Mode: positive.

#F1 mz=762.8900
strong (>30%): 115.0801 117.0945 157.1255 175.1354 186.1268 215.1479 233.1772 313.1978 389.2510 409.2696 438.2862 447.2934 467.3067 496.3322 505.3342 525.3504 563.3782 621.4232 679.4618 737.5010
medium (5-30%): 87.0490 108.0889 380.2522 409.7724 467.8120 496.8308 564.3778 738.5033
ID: Formula: undetermined. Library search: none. Eluted at 9.5 min.

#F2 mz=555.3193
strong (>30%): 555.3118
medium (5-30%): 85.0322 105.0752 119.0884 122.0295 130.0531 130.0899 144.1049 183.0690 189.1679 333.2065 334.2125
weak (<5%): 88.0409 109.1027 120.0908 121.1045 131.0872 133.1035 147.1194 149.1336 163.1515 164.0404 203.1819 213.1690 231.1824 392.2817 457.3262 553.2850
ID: Formula: undetermined. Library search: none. Eluted at 5.4 min.

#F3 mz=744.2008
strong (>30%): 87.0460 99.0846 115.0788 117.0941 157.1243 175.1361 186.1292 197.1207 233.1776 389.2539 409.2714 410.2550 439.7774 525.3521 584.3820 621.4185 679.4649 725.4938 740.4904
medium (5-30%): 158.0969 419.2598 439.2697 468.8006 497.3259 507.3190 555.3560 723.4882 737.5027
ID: Formula: undetermined. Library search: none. Eluted at 10.9 min.

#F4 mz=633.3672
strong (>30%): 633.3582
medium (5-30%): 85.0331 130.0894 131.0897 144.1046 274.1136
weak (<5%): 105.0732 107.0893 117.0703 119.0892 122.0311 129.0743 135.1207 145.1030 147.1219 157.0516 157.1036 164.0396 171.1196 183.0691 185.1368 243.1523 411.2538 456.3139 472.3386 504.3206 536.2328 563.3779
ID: Neutral losses: C5H7NO3 to 504.3206. Formula: undetermined. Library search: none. Eluted at 6.1 min.

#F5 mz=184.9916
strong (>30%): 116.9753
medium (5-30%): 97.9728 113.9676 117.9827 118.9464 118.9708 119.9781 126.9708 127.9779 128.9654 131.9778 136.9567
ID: Likely inorganic or metal-containing ion. Eluted at 12.4 min.

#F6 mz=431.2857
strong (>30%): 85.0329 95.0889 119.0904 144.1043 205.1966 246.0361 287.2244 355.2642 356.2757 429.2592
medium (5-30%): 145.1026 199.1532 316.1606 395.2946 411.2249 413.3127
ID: Formula: undetermined. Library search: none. Eluted at 5.5 min.

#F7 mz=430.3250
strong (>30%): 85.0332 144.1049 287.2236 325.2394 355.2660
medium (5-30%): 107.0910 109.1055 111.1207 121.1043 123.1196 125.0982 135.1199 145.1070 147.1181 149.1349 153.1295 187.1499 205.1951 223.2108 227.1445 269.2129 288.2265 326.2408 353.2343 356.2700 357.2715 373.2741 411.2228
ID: Formula: undetermined. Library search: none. Eluted at 5.4 min.

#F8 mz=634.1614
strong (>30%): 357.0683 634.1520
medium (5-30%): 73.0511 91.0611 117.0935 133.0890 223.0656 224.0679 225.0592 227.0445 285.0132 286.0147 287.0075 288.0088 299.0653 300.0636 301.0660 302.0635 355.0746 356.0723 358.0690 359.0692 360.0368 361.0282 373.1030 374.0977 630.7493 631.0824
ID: Tentative formulas, best first: C25H32NO18+ 0.12. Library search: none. Eluted at 9.1 min.

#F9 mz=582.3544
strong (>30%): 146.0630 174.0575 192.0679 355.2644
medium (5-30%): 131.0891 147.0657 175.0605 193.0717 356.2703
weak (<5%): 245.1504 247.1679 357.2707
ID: Tentative composition C30H50N3O6S+. The selected precursor is its M+2 isotope peak. Eluted at 6.3 min.

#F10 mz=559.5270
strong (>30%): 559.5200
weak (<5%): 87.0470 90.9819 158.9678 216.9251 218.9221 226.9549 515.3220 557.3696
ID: Likely inorganic or metal-containing ion. Eluted at 11.6 min.

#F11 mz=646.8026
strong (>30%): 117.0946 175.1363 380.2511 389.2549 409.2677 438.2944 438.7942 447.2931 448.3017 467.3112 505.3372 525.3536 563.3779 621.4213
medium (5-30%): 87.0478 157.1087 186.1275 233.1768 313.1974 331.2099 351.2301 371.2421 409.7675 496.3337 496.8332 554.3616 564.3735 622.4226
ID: Formula: undetermined. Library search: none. Eluted at 10.7 min.

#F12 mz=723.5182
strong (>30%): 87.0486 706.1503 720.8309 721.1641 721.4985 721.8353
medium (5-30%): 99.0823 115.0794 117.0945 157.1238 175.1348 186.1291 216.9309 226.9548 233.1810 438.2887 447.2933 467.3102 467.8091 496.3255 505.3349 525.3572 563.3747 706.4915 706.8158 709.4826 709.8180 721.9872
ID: Neutral losses: NH3 to 706.4915. Formula: undetermined. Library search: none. Eluted at 11.6 min.

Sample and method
Organism or sample type: Mus musculus
MS platform: impact
Treatment: uninfected control
Method: LC-MS C18 positive ESI, maXis Impact
Health: healthy
Extract: 50% methanol
Material: feces
Latitude and longitude as deposited: 32.84 N, 117.26 W
Infection phase: pre
Time: day 0 post-infection
Keywords: Chagas, fecal, Trypanosoma cruzi
